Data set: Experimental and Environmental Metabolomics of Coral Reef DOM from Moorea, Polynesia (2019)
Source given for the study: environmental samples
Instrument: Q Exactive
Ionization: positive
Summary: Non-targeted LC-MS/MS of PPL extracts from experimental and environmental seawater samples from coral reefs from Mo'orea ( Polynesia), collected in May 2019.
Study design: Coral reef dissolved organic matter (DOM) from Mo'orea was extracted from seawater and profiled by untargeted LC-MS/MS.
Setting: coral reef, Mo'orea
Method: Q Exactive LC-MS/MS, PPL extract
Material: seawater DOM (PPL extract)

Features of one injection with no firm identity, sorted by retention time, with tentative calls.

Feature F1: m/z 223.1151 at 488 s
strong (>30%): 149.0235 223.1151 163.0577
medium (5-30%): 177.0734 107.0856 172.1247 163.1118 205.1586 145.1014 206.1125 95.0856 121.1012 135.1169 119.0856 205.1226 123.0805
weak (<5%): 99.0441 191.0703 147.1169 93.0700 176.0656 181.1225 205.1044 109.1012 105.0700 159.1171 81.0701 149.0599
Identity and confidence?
Ion formula C13H19OS+; adduct and structure open. This scan alone may not settle the call.

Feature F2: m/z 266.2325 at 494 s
strong (>30%): 173.1537 [C10H21O2+] 115.1118 [C7H15O+] 249.2062 [C13H29O4+] 117.0910 [C6H13O2+]
medium (5-30%): 97.1012 [C7H13+]
weak (<5%): 101.0961 231.1955 99.0804 175.1330 75.1001 111.0440 217.1071 115.0756 157.0496
What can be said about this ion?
[M+NH4]+ of C13H28O4, probably Tri(propylene glycol) butyl ether, CCCCOCC(C)OCC(C)OCC(C)O.
Candidates for C13H28O4 [M+NH4]+, with the chance of each: Tri(propylene glycol) butyl ether, CCCCOCC(C)OCC(C)OCC(C)O 71% | 3-[3-(3-butoxypropoxy)propoxy]propan-1-ol, CCCCOCCCOCCCOCCCO 8% | something else 21%

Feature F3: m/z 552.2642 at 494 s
strong (>30%): 155.0705 [C8H11O3+] 87.0442 [C4H7O2+]
medium (5-30%): 259.1177 [C12H19O6+] 173.0812 [C8H13O4+] 158.1541 [C9H20NO+] 345.1555 [C16H25O8+] 191.0916 [C8H15O5+] 241.1070 [C12H17O5+] 277.1281 [C12H21O7+] 89.0599 [C4H9O2+] 363.1648 [C16H27O9+] 105.0547 [C4H9O3+] 99.0441 [C5H7O2+]
weak (<5%): 133.0862 [C6H13O3+] 81.0703 [C6H9+] 119.0855 107.0857 95.0858 109.1010 135.0802 123.0807 133.1013 99.0805 93.0700 161.0961 121.1013 149.0963 192.1382
What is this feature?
[M+NH4]+ of C24H38O13, probably CC(O)CC(=O)OC(C)CC(=O)OC(C)CC(=O)OC(C)CC(=O)OC(C)CC(=O)OC(C)CC(=O)O.
Candidates for C24H38O13 [M+NH4]+, with the chance of each: CC(O)CC(=O)OC(C)CC(=O)OC(C)CC(=O)OC(C)CC(=O)OC(C)CC(=O)OC(C)CC(=O)O 74% | something else 26%

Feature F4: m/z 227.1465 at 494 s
strong (>30%): 227.1464 [C13H23OS+ precursor]
medium (5-30%): 177.1639 [C13H21+] 95.0855 [C7H11+] 154.0136 153.0911 121.1012 [C9H13+] 81.0701 [C6H9+] 107.0855 [C8H11+] 153.0102
weak (<5%): 109.1013 [C8H13+] 209.1529 93.0699 [C7H9+] 135.1169 [C10H15+] 149.1327 [C11H17+] 77.0058 [C2H5OS+] 123.1169 [C9H15+] 133.1012 [C10H13+] 151.1119 [C10H15O+] 123.0805 [C8H11O+] 191.1430 [C13H19O+] 111.0804 [C7H11O+] 173.1325 [C13H17+] 109.0649 [C7H9O+] 79.0544 [C6H7+] 125.0961 [C8H13O+] 149.0963 [C10H13O+] 167.1068 137.0961 [C9H13O+]
What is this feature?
Likely formula C13H22OS ([M+H]+, ion C13H23OS+). This scan alone may not settle the call.

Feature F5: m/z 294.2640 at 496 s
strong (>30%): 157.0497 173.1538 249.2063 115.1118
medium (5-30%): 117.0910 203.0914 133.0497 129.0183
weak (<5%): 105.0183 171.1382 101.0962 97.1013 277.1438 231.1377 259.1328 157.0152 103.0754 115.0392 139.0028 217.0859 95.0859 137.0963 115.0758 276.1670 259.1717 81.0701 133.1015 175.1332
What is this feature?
Likely formula C15H32O4 ([M+NH4]+, ion C15H36NO4+).

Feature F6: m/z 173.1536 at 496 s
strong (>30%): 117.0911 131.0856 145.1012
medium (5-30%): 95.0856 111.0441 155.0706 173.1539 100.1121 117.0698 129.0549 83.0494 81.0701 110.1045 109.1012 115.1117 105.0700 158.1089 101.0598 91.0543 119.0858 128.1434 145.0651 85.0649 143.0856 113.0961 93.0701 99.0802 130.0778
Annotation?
Likely formula C10H20O2 ([M+H]+, ion C10H21O2+).

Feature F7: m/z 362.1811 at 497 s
strong (>30%): 155.0704 [C8H11O3+] 345.1544 [C16H25O8+]
medium (5-30%): 173.0812 [C8H13O4+] 259.1176 [C12H19O6+] 87.0442 [C4H7O2+] 241.1069 [C12H17O5+] 281.1366
weak (<5%): 267.1222 [C14H19O5+] 111.0442 123.0804 217.1059 221.1164 83.0494 107.0855 95.0855 93.0699 327.1596 314.3057 81.0701 165.0913 193.1232 109.1013 143.0702 121.1013 299.1653 133.1013 161.0964 179.1067
Identity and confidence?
[M+NH4]+ of C16H24O8; best candidate, uncertain: CC1CC(=O)OC(C)CC(=O)OC(C)CC(=O)OC(C)CC(=O)O1.
Candidates for C16H24O8 [M+NH4]+, with the chance of each: CC1CC(=O)OC(C)CC(=O)OC(C)CC(=O)OC(C)CC(=O)O1 52% | something else 48%

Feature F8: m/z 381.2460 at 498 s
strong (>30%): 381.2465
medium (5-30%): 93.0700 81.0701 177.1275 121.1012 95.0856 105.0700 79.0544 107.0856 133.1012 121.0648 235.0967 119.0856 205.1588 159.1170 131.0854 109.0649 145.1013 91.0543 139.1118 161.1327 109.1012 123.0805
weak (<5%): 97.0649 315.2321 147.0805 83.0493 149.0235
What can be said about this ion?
Small ions: 161.1327 C12H17+, 159.1170 C12H15+, 145.1013 C11H13+, 139.1118 C9H15O+, 133.1012 C10H13+, 131.0854 C10H11+, 123.0805 C8H11O+, 121.1012 C9H13+, 121.0648 C8H9O+, 119.0856 C9H11+, 109.1012 C8H13+, 109.0649 C7H9O+, 107.0856 C8H11+, 105.0700 C8H9+, 97.0649 C6H9O+, 95.0856 C7H11+, 93.0700 C7H9+, 91.0543 C7H7+, 83.0493 C5H7O+, 81.0701 C6H9+, 79.0544 C6H7+. Ranked ion formulas (unconfirmed): C22H37O3S+ (score 0.40, explains 95%).

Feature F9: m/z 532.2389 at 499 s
strong (>30%): 193.0497 [C10H9O4+] 409.1498 281.1022 [C14H17O6+]
medium (5-30%): 149.0235 [C8H5O3+] 293.1022 [C15H17O6+] 465.1761 [C23H29O10+] 207.0654 [C11H11O4+] 173.0811 [C8H13O4+] 255.0865 [C12H15O6+] 155.0704 [C8H11O3+] 279.0864 [C14H15O6+] 237.0759 [C12H13O5+] 163.0393 [C9H7O3+] 111.0442 [C6H7O2+]
weak (<5%): 89.0598 [C4H9O2+] 187.0966 347.1125 365.1238 176.0833 249.0758 87.0442 99.0441 133.0859 323.1129 451.1606 83.0493 81.0701 107.0855
Which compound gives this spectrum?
Ion formula probably C24H38NO12+.

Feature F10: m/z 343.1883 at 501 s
strong (>30%): 98.9843 [H4O4P+] 243.0995 [C8H20O6P+] 143.0106 [C2H8O5P+] 83.0857 [C6H11+] 101.0962 [C6H13O+] 125.0000 [C2H6O4P+] 199.0731 [C6H16O5P+]
medium (5-30%): 343.1879 [C14H32O7P+ precursor] 89.0598 [C4H9O2+] 187.0369 [C4H12O6P+] 169.0262 [C4H10O5P+]
weak (<5%): 299.1624 145.1225 225.0890 311.1969 119.1068
Which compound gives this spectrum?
[M+H]+ of C14H31O7P; best candidate, uncertain: bis(2-butoxyethyl) 2-hydroxyethyl phosphate, CCCCOCCOP(=O)(OCCO)OCCOCCCC.
Candidates for C14H31O7P [M+H]+, with the chance of each: bis(2-butoxyethyl) 2-hydroxyethyl phosphate, CCCCOCCOP(=O)(OCCO)OCCOCCCC 63% | CCCCOCCOCCOP(=O)(O)OCCOCCCC (in silico) 5% | something else 32%

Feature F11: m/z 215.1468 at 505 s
strong (>30%): 215.1465 [C12H23OS+ precursor]
medium (5-30%): 109.1013 [C8H13+] 95.0856 [C7H11+] 165.1639 [C12H21+] 83.0857 [C6H11+] 81.0701 [C6H9+] 77.0058 [C2H5OS+] 123.1169 [C9H15+]
weak (<5%): 91.0213 [C3H7OS+] 97.1013 [C7H13+] 107.0855 [C8H11+] 105.0371 [C4H9OS+] 173.0963 155.0858 93.0700 [C7H9+] 197.0959 169.1010 174.1490 159.0810 123.0806 [C8H11O+] 197.1332 121.1013 [C9H13+] 105.0700 [C8H9+] 111.1170 [C8H15+] 171.1170 151.1483 [C11H19+] 145.1015 187.1111
What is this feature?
Likely formula C12H22OS ([M+H]+, ion C12H23OS+).

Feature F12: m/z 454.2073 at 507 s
strong (>30%): 155.0706 [C8H11O3+] 261.1334 [C12H21O6+] 129.0911 [C7H13O2+] 419.2037 95.0856 [C7H11+] 93.0700 [C7H9+] 217.1057 173.0809 [C8H13O4+] 119.0856 [C9H11+] 81.0702 [C6H9+] 107.0857 [C8H11+] 99.0440 [C5H7O2+] 409.1494 [C20H25O9+] 133.1012 [C10H13+] 83.0493 [C5H7O+] 109.1012 [C8H13+] 121.1010 [C9H13+] 401.2402 282.2785 123.0806 [C8H11O+] 373.2016
medium (5-30%): 145.1016 [C11H13+] 161.0960 [C11H13O+] 159.1167 [C12H15+] 111.0440 [C6H7O2+] 97.0647 [C6H9O+] 95.0492 [C6H7O+] 387.1776
What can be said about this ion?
Likely formula C22H28O9 ([M+NH4]+, ion C22H32NO9+). This scan alone may not settle the call.

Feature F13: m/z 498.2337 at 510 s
strong (>30%): 453.1762 [C22H29O10+] 99.0442 [C5H7O2+] 107.0855 [C8H11+] 133.1012 [C10H13+] 81.0702 [C6H9+] 95.0856 [C7H11+] 155.0704 [C8H11O3+] 93.0701 [C7H9+] 95.0492 [C6H7O+] 145.1015 [C11H13+] 109.1013 [C8H13+] 115.0754 [C6H11O2+] 149.0960 [C10H13O+] 105.0700 [C8H9+] 159.1172 [C12H15+] 121.1016 [C9H13+] 89.0599 [C4H9O2+] 123.0805 [C8H11O+] 83.0495 [C5H7O+] 135.0809 [C9H11O+] 97.0649 [C6H9O+] 131.0858 [C10H11+] 137.0962 [C9H13O+] 151.1121 [C10H15O+] 498.2271 192.1383 [C12H18NO+] 111.0805 [C7H11O+]
medium (5-30%): 157.1015 [C12H13+]
Identity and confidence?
Ion formula probably C24H36NO10+.

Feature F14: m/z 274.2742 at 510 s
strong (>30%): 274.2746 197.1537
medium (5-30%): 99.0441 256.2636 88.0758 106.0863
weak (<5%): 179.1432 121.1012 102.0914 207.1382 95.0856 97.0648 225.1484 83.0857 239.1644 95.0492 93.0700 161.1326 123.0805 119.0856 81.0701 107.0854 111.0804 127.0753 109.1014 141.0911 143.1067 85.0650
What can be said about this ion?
Ion formula C16H36NO2+; adduct and structure open.

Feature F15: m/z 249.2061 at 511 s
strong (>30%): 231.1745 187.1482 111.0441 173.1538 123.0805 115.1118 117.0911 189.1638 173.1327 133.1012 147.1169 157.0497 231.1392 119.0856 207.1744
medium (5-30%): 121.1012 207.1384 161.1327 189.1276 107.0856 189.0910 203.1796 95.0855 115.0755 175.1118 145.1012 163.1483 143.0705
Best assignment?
Ion formula probably C13H29O4+.

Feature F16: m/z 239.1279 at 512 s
strong (>30%): 149.0597 [C9H9O2+] 105.0335 [C7H5O+]
weak (<5%): 95.0491 117.0909
Identity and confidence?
Likely formula C13H18O4 ([M+H]+, ion C13H19O4+).
Candidates for C13H18O4 [M+H]+, with the chance of each: 2-(2-ethoxyethoxy)ethyl benzoate, CCOCCOCCOC(=O)c1ccccc1 12% | CCC(O)COCCOC(=O)c1ccccc1 (in silico) 7% | O=C(OCCOCCCCO)c1ccccc1 (in silico) 6% | CC(O)CCOCCOC(=O)c1ccccc1 (in silico) 4% | something else 71%

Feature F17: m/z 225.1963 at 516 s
strong (>30%): 225.1963 [C13H25N2O+ precursor] 149.0963 121.0649 [C8H9O+] 100.1121 [C6H14N+]
medium (5-30%): 109.0649 [C7H9O+] 143.1180 [C7H15N2O+] 109.1013 [C8H13+] 207.1379 83.0857 [C6H11+]
weak (<5%): 93.0700 [C7H9+] 91.0543 [C7H7+] 121.1011 [C9H13+] 147.1169 [C11H15+] 107.0856 [C8H11+] 107.0492 [C7H7O+] 95.0855 [C7H11+] 81.0702 [C6H9+] 165.1276 [C11H17O+] 133.1012 [C10H13+] 161.1326 [C12H17+] 119.0856 [C9H11+] 151.0755 207.0808 105.0700 [C8H9+] 123.0803 [C8H11O+] 147.0443 179.1431 [C12H19O+] 99.0441
Which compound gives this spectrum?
Ion formula C13H25N2O+; adduct and structure open.

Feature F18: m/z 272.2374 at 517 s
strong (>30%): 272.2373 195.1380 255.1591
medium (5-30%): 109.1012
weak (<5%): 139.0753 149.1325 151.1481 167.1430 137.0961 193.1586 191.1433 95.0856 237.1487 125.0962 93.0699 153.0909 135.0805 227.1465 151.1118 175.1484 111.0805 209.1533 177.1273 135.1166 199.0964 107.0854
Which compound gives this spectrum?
Small ions: 151.1481 C11H19+, 149.1325 C11H17+, 109.1012 C8H13+.

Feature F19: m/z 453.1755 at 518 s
strong (>30%): 155.0704 [C8H11O3+] 453.1759 [C22H29O10+ precursor] 193.0497 [C10H9O4+] 237.0759 [C12H13O5+]
medium (5-30%): 149.0235 [C8H5O3+] 281.1021 [C14H17O6+] 409.1497 [C20H25O9+] 255.0864 [C12H15O6+] 83.0493 [C5H7O+] 111.0441 [C6H7O2+] 127.0754 [C7H11O2+]
weak (<5%): 113.0597 150.0915 129.0548 365.1234 137.0599 99.0441 89.0234 83.0858 219.0653 81.0700
What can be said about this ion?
Ion formula probably C22H29O10+.
